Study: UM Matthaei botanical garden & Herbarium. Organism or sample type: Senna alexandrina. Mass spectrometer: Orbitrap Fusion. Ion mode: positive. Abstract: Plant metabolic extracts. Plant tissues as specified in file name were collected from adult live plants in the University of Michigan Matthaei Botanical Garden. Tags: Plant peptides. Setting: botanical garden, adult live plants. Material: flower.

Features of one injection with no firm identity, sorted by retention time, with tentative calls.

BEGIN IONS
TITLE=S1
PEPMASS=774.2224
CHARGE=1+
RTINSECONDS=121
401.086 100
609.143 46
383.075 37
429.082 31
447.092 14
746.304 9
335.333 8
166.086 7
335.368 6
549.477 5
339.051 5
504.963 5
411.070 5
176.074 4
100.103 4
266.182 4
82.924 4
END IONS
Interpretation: Ion formula probably C34H41NNaO18+. Another ion of the same compound would help confirm this.
Peak formulas, by exact mass: 166.086 C9H12NO2+ | 339.051 C18H11O7+ | 429.082 C21H17O10+

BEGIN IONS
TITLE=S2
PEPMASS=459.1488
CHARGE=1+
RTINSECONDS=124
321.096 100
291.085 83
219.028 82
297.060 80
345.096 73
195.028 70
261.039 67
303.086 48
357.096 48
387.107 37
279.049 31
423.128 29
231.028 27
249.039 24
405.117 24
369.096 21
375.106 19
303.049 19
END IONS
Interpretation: C20H27O12+; most likely C20H26O12 as [M+H]+. No structure assigned.
Peak formulas, by exact mass: 195.028 C9H7O5+ | 219.028 C11H7O5+ | 231.028 C12H7O5+ | 249.039 C12H9O6+ | 279.049 C13H11O7+ | 291.085 C15H15O6+ | 297.060 C13H13O8+ | 321.096 C16H17O7+ | 345.096 C18H17O7+ | 357.096 C19H17O7+ | 369.096 C20H17O7+ (loss of H10O5) | 375.106 C19H19O8+ (loss of CH8O4) | 387.107 C20H19O8+ (loss of H8O4) | 405.117 C20H21O9+ (loss of 3 H2O) | 423.128 C20H23O10+ (loss of 2 H2O)

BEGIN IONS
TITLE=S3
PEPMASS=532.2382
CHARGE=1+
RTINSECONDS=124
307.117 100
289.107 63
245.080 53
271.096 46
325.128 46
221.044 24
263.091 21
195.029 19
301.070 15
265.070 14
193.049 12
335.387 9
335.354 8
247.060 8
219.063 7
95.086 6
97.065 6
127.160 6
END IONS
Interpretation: Ion formula probably C24H38NO12+.
Peak formulas, by exact mass: 95.086 C7H11+ | 97.065 C6H9O+ | 195.029 C9H7O5+ | 221.044 C11H9O5+ | 245.080 C14H13O4+ | 247.060 C13H11O5+ | 263.091 C14H15O5+ | 265.070 C13H13O6+ | 271.096 C16H15O4+ | 289.107 C16H17O5+ | 307.117 C16H19O6+ | 325.128 C16H21O7+

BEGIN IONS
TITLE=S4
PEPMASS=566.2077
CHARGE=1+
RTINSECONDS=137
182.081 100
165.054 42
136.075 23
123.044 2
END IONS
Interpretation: Tentative formulas, best first: C23H36NO15+ 0.89. If right, neutral C23H32O15, [M+NH4]+. If C23H36NO15+: fragments: 182.081 C9H12NO3+, 165.054 C9H9O3+. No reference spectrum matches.

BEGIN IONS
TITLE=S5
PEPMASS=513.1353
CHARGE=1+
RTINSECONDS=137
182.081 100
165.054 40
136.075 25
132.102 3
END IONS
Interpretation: Tentative formulas, best first: C21H25N2O13+ 0.75. If right, neutral C21H24N2O13, [M+H]+. If C21H25N2O13+: fragments: 182.081 C9H12NO3+, 165.054 C9H9O3+, 136.075 C8H10NO+. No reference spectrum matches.

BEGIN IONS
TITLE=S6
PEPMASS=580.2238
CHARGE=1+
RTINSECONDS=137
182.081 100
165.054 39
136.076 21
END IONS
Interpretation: Ion formula C24H38NO15+; adduct and structure open. Likely class: Organooxygen compounds. This scan alone may not settle the call.
Peak formulas, by exact mass: 136.076 C8H10NO+ | 165.054 C9H9O3+ | 182.081 C9H12NO3+

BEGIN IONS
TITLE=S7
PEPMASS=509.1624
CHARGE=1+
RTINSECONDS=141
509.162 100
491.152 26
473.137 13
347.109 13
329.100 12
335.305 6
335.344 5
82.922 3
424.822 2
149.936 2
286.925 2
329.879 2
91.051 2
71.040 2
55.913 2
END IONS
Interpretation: Precursor loses H2O to 491.152, C6H10O5 to 347.109, C6H12O6 to 329.100. No formula scored well. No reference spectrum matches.

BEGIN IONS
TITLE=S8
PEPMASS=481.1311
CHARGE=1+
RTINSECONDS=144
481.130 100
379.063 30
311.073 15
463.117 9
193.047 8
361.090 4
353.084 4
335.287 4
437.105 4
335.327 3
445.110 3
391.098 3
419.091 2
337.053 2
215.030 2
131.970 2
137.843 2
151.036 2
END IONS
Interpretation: C20H26NaO12+; most likely C20H26O12 as [M+Na]+. No structure assigned.
Peak formulas, by exact mass: 151.036 C6H8NaO3+ | 193.047 C8H10NaO4+ | 311.073 C12H16NaO8+ | 337.053 C13H14NaO9+ | 353.084 C14H18NaO9+ | 361.090 C16H18NaO8+ | 379.063 C15H16NaO10+ | 437.105 C18H22NaO11+ (loss of C2H4O) | 481.130 C20H26NaO12+ precursor
